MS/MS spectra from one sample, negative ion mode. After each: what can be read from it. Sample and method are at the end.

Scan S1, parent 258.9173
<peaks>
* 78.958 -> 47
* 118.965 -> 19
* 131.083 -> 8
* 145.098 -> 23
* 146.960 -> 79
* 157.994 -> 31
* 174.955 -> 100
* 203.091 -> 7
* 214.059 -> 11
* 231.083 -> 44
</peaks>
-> Reads as inorganic or metal-containing ion. A better scan would help confirm this. (p = 0.76) The spectrum may be mixed. Retention time: 1.2 min. CE 40.

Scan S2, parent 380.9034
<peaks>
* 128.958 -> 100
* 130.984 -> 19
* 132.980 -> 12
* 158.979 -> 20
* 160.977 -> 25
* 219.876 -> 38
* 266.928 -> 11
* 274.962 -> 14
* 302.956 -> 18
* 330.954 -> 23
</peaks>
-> Reads as inorganic or metal-containing ion. (p = 0.65). Retention time: 1.2 min. CE 40.

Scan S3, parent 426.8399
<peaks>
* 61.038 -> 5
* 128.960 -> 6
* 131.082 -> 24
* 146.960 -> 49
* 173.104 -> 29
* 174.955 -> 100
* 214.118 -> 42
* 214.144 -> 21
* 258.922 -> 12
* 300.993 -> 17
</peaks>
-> Reads as inorganic or metal-containing ion. (p = 0.80). Retention time: 1.2 min. CE 40.

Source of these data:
Sample origin: Triticum aestivum
Mass spectrometer: Thermo Q Exactive HF-X Orbitrap
Material: grain
Extract: 80% methanol
Method: negative polarity, C18
Strain: Zhoumai 22
Sample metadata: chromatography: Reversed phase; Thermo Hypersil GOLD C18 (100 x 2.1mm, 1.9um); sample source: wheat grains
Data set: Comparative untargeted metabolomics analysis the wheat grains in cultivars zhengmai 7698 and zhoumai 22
